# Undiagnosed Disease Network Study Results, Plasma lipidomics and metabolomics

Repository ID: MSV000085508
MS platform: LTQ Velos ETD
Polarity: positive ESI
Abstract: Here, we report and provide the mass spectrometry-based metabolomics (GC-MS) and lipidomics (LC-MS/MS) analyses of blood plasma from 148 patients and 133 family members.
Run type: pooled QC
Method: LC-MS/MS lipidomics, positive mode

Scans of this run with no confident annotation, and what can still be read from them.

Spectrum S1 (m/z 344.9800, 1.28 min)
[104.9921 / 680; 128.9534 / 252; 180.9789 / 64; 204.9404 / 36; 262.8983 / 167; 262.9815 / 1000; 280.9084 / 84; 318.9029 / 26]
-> Likely inorganic or metal-containing ion. This scan alone may not settle the call.

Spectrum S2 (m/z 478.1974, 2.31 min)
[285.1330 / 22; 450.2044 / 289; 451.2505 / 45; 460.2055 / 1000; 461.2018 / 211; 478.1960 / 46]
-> Ion formula C26H28N3O6+; adduct and structure open. This scan alone may not settle the call. Much of the strong signal is not assigned to this ion.

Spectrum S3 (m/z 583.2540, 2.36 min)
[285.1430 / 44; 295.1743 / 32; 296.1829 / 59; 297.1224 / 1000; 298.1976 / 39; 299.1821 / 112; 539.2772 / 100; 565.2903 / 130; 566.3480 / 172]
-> C33H35N4O6+; most likely C33H34N4O6 as [M+H]+. No structure assigned.
Assigned peaks: 297.1224 = C17H17N2O3+

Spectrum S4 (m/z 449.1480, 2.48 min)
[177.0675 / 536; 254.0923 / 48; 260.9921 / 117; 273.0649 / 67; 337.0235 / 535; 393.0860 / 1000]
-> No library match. No confident formula. Neutral losses: C4H8 to 393.0860.

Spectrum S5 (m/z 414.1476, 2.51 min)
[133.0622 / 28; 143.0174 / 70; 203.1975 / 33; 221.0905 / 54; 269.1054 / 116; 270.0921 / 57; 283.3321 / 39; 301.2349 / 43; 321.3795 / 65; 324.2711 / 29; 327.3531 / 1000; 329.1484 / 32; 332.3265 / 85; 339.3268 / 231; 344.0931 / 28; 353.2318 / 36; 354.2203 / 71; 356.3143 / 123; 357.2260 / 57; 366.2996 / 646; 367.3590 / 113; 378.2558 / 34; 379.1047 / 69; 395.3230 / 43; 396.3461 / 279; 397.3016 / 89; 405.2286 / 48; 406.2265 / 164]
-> Ion formula C21H24N3O4S+; adduct and structure open. This scan alone may not settle the call. Much of the strong signal is not assigned to this ion.

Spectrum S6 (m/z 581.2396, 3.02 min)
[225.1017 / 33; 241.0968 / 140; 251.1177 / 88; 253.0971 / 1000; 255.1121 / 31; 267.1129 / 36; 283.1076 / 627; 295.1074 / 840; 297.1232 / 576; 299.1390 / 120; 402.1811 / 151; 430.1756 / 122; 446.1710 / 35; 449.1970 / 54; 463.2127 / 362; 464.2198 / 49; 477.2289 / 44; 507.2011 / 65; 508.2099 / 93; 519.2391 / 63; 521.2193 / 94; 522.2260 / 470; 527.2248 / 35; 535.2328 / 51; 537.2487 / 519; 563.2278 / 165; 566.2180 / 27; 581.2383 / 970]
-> C33H33N4O6+; most likely C33H32N4O6 as [M+H]+. No structure assigned. Class: Tetrapyrroles and derivatives.
Assigned peaks: 581.2383 = C33H33N4O6+ precursor | 563.2278 = C33H31N4O5+ (H2O lost) | 537.2487 = C32H33N4O4+ (CO2 lost) | 535.2328 = C32H31N4O4+ (CH2O2 lost) | 519.2391 = C32H31N4O3+ (CH2O3 lost) | 507.2011 = C30H27N4O4+ (C3H6O2 lost) | 477.2289 = C30H29N4O2+ (C3H4O4 lost) | 449.1970 = C28H25N4O2+ (C5H8O4 lost) | 430.1756 = C25H24N3O4+ (C8H9NO2 lost) | 402.1811 = C24H24N3O3+ (C9H9NO3 lost) | 299.1390 = C17H19N2O3+ | 297.1232 = C17H17N2O3+ | 295.1074 = C17H15N2O3+ | 283.1076 = C16H15N2O3+ | 253.0971 = C15H13N2O2+ | 251.1177 = C16H15N2O+ | 241.0968 = C14H13N2O2+
Possible structures for C33H32N4O6 [M+H]+ (probability): C#CC1=C(C)C(=O)NC1=Cc1[nH]c(C=C2N=C(C=C3NC(=O)C(C=C)=C3C)C(C)=C2CCC(=O)O)c(CCC(=O)O)c1C (in silico) (7%) | C=CC1=C(C)C(=Cc2[nH]c(C=C3NC(=O)C(C=CC(=O)O)=C3C)c(C)c2C=C)N=C1C=C1NC(=O)C(CCC(=O)O)=C1C (in silico) (3%) | none of these (90%)

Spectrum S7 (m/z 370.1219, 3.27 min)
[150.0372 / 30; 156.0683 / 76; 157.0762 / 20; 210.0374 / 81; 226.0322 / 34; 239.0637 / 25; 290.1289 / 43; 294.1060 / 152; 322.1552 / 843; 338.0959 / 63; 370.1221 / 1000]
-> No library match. Ranked ion formulas (unconfirmed): C16H21FN3O4S+, score 0.78; C19H20N3O3S+, score 0.22. Top candidate: [M+H]+ of C16H20FN3O4S. If C16H21FN3O4S+: fragments: 338.0959 C15H17FN3O3S+, 322.1552 C16H21FN3O3+, 294.1060 C14H17FN3OS+, 290.1289 C15H17FN3O2+.

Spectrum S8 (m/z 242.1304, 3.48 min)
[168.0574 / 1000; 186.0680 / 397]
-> [M+H]+ of C13H20ClNO, probably threo-Dihydrobupropion, CC(NC(C)(C)C)C(O)c1cccc(Cl)c1. Class: Benzene and substituted derivatives.
Assigned peaks: 186.0680 = C9H13ClNO+ (C4H8 lost) | 168.0574 = C9H11ClN+ (C4H10O lost)
Possible structures for C13H20ClNO [M+H]+ (probability): threo-Dihydrobupropion, CC(NC(C)(C)C)C(O)c1cccc(Cl)c1 (78%) | none of these (22%)

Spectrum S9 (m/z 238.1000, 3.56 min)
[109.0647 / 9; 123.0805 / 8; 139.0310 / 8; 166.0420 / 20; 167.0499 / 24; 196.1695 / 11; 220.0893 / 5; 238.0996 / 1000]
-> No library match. No confident formula. Neutral losses: H2O to 220.0893. Fragments with one fitting formula: 123.0805 C8H11O+, 109.0647 C7H9O+.

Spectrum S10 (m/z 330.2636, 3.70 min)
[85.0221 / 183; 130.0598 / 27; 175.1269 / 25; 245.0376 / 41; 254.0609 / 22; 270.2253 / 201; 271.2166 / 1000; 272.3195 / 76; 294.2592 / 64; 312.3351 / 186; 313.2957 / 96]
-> Ion formula C18H36NO4+; adduct and structure open. This scan alone may not settle the call.

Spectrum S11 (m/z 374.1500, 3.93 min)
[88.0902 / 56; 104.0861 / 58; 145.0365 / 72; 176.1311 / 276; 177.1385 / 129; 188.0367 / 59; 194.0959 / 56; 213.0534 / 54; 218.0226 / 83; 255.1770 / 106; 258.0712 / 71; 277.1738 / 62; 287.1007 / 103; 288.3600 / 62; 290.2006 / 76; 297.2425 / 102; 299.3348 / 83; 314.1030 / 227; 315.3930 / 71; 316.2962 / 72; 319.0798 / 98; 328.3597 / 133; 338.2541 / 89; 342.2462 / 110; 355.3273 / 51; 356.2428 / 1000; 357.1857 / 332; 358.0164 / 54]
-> Tentative composition C19H21FN3O4+. This scan alone may not settle the call. Much of the strong signal is not assigned to this ion.

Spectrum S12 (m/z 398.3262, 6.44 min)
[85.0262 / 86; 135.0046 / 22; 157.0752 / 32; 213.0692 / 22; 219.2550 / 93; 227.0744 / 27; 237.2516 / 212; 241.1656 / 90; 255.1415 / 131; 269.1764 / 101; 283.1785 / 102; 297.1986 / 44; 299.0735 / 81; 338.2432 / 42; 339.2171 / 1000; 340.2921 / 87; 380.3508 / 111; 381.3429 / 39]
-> Tentative composition C23H44NO4+. This scan alone may not settle the call. Much of the strong signal is not assigned to this ion.

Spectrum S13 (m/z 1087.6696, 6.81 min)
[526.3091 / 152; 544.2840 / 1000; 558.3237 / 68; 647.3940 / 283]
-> Ion formula C56H101N2O14P2+; adduct and structure open. This scan alone may not settle the call. Much of the strong signal is not assigned to this ion.

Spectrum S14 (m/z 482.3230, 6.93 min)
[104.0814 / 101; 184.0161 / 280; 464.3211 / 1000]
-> Tentative composition C23H49NO7P+. Much of the strong signal is not assigned to this ion.

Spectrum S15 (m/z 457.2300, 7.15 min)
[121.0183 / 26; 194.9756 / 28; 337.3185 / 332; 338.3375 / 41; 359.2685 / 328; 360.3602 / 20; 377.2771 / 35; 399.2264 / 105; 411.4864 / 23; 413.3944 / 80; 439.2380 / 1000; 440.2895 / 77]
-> Ion formula C21H39NaO7P+; adduct and structure open. This scan alone may not settle the call. Much of the strong signal is not assigned to this ion.

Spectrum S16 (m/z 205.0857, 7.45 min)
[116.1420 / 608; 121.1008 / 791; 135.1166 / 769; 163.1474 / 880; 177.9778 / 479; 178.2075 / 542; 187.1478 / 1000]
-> Tentative composition C12H13O3+. This scan alone may not settle the call.

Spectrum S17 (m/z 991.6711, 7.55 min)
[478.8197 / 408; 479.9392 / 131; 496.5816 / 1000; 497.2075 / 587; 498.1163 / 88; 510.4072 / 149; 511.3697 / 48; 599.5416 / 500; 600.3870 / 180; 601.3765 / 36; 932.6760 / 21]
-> Tentative composition C48H101N2O14P2+.

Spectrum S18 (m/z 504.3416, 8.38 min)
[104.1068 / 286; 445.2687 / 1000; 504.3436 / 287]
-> Tentatively the lipid LPC O-16:0 (C24H52NO6P, [M+Na]+).
Assigned peaks: 504.3436 = C24H52NNaO6P+ precursor | 445.2687 = C21H43NaO6P+ (C3H9N lost) | 104.1068 = C5H14NO+

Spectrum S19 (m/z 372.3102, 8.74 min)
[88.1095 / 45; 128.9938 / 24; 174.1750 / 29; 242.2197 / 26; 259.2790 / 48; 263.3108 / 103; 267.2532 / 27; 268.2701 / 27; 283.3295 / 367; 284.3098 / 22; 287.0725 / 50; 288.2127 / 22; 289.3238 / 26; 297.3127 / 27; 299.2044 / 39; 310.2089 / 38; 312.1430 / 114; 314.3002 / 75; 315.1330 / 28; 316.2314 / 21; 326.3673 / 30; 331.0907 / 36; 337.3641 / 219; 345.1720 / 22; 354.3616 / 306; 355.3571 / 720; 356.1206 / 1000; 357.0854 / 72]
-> Tentative composition C21H42NO4+. Much of the strong signal is not assigned to this ion.
